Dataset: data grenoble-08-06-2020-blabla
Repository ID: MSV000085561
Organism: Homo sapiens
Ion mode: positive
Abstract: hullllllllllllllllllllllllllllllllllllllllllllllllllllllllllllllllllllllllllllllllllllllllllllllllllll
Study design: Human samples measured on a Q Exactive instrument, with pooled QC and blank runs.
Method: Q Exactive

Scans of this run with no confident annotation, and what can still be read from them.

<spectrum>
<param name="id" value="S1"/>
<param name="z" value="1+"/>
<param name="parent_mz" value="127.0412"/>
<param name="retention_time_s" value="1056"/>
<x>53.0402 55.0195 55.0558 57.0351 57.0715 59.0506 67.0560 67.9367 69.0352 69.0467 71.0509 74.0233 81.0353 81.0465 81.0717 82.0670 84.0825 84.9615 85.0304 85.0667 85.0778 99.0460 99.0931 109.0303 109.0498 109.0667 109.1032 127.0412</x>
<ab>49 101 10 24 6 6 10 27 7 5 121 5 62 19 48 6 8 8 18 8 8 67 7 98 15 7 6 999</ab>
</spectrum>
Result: Mass differences fit H2O to 109.0303, CO to 99.0460, CH2O2 to 81.0353, C2H2O3 to 53.0402.

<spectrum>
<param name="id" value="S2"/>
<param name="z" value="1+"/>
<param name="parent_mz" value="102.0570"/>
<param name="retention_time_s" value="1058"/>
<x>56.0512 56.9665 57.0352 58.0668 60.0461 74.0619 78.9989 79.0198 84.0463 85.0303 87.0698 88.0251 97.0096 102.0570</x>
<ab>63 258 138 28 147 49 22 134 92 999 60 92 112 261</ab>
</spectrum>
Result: Mass differences fit NH3 to 85.0303, C2H2O to 60.0461, CH3NO to 57.0352.

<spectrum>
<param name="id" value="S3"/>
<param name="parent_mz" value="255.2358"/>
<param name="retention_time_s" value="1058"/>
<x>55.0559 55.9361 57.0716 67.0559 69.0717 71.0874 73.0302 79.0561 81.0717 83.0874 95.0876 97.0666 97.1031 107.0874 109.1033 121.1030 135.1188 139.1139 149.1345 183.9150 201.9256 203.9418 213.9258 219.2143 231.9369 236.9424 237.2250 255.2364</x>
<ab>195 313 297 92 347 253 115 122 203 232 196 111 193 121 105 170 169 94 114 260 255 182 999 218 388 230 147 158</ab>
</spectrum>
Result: Mass differences fit H2O to 237.2250, 2 H2O to 219.2143.
